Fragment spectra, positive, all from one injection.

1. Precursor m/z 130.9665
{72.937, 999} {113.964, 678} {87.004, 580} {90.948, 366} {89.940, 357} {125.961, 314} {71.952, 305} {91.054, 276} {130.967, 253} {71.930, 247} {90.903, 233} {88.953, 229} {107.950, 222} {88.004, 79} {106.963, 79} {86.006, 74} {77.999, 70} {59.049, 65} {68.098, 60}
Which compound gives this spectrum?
Likely inorganic or metal-containing ion. Estimated probability 0.80. Observed at 237 s.

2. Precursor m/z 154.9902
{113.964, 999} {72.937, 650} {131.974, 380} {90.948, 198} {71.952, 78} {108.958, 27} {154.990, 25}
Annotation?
Likely inorganic or metal-containing ion. Estimated probability 0.80. Observed at 241 s.

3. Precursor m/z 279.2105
{279.210, 999} [C21H27+ precursor] {80.948, 258} {95.085, 241} [C7H11+ (C14H16 lost)] {67.055, 143} [C5H7+] {223.148, 120} [C17H19+ (C4H8 lost)] {171.117, 115} [C13H15+ (C8H12 lost)] {81.070, 107} [C6H9+ (C15H18 lost)] {109.101, 107} [C8H13+ (C13H14 lost)] {155.086, 74} [C12H11+ (C9H16 lost)] {197.134, 71} {198.962, 69} {121.102, 63} [C9H13+ (C12H14 lost)] {69.095, 55} {57.976, 49}
Annotation?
Tentative composition C21H27+. Estimated probability 0.64. Observed at 242 s.

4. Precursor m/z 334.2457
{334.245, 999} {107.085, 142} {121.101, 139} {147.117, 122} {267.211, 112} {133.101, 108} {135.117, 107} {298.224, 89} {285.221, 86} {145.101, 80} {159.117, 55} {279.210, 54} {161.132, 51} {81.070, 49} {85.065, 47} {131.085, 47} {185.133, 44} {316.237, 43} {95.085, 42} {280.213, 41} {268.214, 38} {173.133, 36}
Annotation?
Tentative composition C21H33O3+. The selected precursor is its M+1 isotope peak. Estimated probability 0.87. Observed at 243 s.

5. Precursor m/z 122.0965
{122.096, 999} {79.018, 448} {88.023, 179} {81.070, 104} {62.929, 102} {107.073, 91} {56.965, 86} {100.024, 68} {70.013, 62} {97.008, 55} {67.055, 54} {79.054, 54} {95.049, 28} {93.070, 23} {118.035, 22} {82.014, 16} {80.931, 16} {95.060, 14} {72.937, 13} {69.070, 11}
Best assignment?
Likely formula C8H11N ([M+H]+, ion C8H12N+). Observed at 245 s.

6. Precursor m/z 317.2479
{317.247, 999} [C21H33O2+ precursor] {95.086, 123} [C7H11+] {149.132, 94} [C11H17+ (C10H16O2 lost)] {107.086, 84} [C8H11+] {135.117, 79} [C10H15+ (C11H18O2 lost)] {239.837, 62} {56.998, 55} {64.963, 52} {52.904, 43}
Annotation?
Tentative composition C21H33O2+. Estimated probability 0.83. Observed at 245 s.
Possible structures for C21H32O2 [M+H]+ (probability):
  CC(=O)OC1CCC2C3CCC4CC=CCC4(C)C3CCC12C 0.22
  CC12CCCC1C1CCC3=CC4(CCC3(C)C1CC2)OCCO4 0.07
  CC(=O)OC1CCC2C3CCC4C=CCCC4(C)C3CCC12C 0.07
  other 0.64

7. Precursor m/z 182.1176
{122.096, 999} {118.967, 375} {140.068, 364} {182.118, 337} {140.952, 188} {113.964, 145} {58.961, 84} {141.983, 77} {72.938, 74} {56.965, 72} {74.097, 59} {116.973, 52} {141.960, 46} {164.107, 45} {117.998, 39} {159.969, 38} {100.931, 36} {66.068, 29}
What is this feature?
Likely formula C10H15NO2 ([M+H]+, ion C10H16NO2+). Observed at 247 s.

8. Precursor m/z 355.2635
{355.264, 999} [C24H35O2+ precursor] {177.128, 200} [C12H17O+ (C12H18O lost)] {294.242, 183} {159.117, 180} [C12H15+ (C12H20O2 lost)] {105.070, 138} [C8H9+] {81.070, 79} [C6H9+] {213.165, 71} [C16H21+ (C8H14O2 lost)] {107.085, 71} [C8H11+] {173.133, 68} [C13H17+ (C11H18O2 lost)] {161.133, 67} [C12H17+ (C12H18O2 lost)] {119.086, 60} [C9H11+] {276.232, 59} {133.101, 58} [C10H13+] {131.086, 57} [C10H11+] {135.116, 56} [C10H15+] {147.117, 53} [C11H15+] {194.155, 53} {95.086, 53} [C7H11+] {212.165, 47} {295.245, 44} {175.148, 42} [C13H19+ (C11H16O2 lost)] {145.101, 41} [C11H13+]
What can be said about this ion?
[M+H-2H2O]+ of C24H38O4; a weak lead is CC(CCC(=O)O)C1CCC2C3CC(=O)C4CC(O)CCC4(C)C3CCC12C or something close to it. Class: Steroids and steroid derivatives. Estimated probability 0.56. Observed at 247 s.

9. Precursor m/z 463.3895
{126.022, 999} {339.268, 359} {201.164, 303} [C15H21+] {147.117, 293} [C11H15+] {161.133, 276} [C12H17+] {81.070, 263} [C6H9+] {175.148, 261} [C13H19+] {208.064, 246} {149.133, 234} [C11H17+] {135.117, 132} [C10H15+] {215.180, 129} [C16H23+] {133.101, 123} [C10H13+] {107.086, 114} [C8H11+] {121.101, 113} [C9H13+] {243.211, 111} [C18H27+] {177.128, 96} [C12H17O+] {119.085, 94} [C9H11+] {93.070, 91} [C7H9+] {203.180, 88} [C15H23+] {211.147, 77} {163.113, 77} [C11H15O+] {321.256, 76}
Identity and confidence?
Likely formula C28H50N2O3 ([M+H]+, ion C28H51N2O3+). Class: Steroids and steroid derivatives. Estimated probability 0.84. Observed at 247 s.
Possible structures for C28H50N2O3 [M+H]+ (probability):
  CC(CCC(=O)NCCCCN)C1CCC2C3CC(O)C4CC(O)CCC4(C)C3CCC12C (in silico) 0.16
  other 0.84

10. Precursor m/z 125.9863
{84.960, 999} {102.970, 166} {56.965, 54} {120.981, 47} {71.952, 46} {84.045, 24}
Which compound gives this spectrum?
Likely calcium adduct ion: CaC3H4NO2+. Estimated probability 0.65. Observed at 247 s.

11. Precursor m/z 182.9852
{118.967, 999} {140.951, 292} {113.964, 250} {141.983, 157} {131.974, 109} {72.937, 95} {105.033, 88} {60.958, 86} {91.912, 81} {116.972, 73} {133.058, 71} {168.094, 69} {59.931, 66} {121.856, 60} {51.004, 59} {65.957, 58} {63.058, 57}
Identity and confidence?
Likely inorganic or metal-containing ion. Estimated probability 0.80. Observed at 249 s.

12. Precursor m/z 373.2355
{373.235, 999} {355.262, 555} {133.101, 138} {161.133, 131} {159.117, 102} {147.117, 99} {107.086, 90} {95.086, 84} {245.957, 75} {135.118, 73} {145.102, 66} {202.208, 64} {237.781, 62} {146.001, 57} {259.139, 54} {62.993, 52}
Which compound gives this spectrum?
Tentative composition C21H34NaO4+. This scan alone may not settle the call. Observed at 252 s.

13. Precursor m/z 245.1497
{139.112, 999} [C9H15O+ (C2H6N2O3 lost)] {61.040, 659} {69.070, 556} [C5H9+ (C6H12N2O4 lost)] {111.117, 348} [C8H15+ (C3H6N2O4 lost)] {156.138, 208} [C9H18NO+ (C2H3NO3 lost)] {157.122, 198} [C9H17O2+ (C2H4N2O2 lost)] {71.086, 137} [C5H11+ (C6H10N2O4 lost)] {227.139, 94} [C11H19N2O3+ (H2O lost)] {57.070, 88} [C4H9+ (C7H12N2O4 lost)] {199.144, 87} [C10H19N2O2+ (CH2O2 lost)] {86.096, 74} [C5H12N+ (C6H9NO4 lost)] {87.019, 71} [C2H3N2O2+ (C9H18O2 lost)] {140.115, 65} {245.150, 60} [C11H21N2O4+ precursor] {87.081, 50} [C5H11O+ (C6H10N2O3 lost)] {182.118, 27} {184.134, 27} {97.101, 25} {228.048, 25} {202.032, 23} {112.120, 23} {71.049, 22}
What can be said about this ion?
[M+H]+ of C11H20N2O4; best candidate, uncertain: 2-(carbamoylcarbamoyl)-2-ethyl-3-methylhexanoic acid, CCCC(C)C(CC)(C(=O)O)C(=O)NC(N)=O. Estimated probability 0.67. Observed at 252 s.
Possible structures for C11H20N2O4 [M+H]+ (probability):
  2-(carbamoylcarbamoyl)-2-ethyl-3-methylhexanoic acid, CCCC(C)C(CC)(C(=O)O)C(=O)NC(N)=O 0.67
  other 0.33

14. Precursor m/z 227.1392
{139.112, 999} [C9H15O+ (C2H4N2O2 lost)] {69.070, 591} [C5H9+ (C6H10N2O3 lost)] {111.117, 102} [C8H15+ (C3H4N2O3 lost)] {87.019, 100} [C2H3N2O2+ (C9H16O lost)] {156.139, 59} [C9H18NO+ (C2HNO2 lost)] {140.115, 53} {157.061, 52} [C6H9N2O3+ (C5H10 lost)] {55.055, 47} [C4H7+ (C7H12N2O3 lost)] {86.097, 39} {57.070, 27} {71.086, 27} {97.028, 27} {199.144, 24}
Annotation?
[M+H]+ of C11H18N2O3; best candidate, uncertain: pentobarbital, CCCC(C)C1(CC)C(=O)NC(=O)NC1=O. Estimated probability 0.66. Observed at 252 s.
Possible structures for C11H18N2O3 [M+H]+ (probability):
  pentobarbital, CCCC(C)C1(CC)C(=O)NC(=O)NC1=O 0.66
  Amobarbital, CCC1(CCC(C)C)C(=O)N=C(O)NC1=O 0.20
  other 0.14

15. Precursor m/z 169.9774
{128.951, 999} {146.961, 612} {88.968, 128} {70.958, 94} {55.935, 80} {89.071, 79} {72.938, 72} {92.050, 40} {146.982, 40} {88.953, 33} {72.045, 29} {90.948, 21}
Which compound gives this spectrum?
Likely inorganic or metal-containing ion. Estimated probability 0.80. Observed at 252 s.

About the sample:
Species: Rattus norvegicus
Acquired on: Q Exactive
Method: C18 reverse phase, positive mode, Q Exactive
Extract: 50% MeOH
Setting: site NY
Material: cecum
Project: CMI - SEED - Cecum Metabolomics
Tags: rat, cecum, SEED, CMI
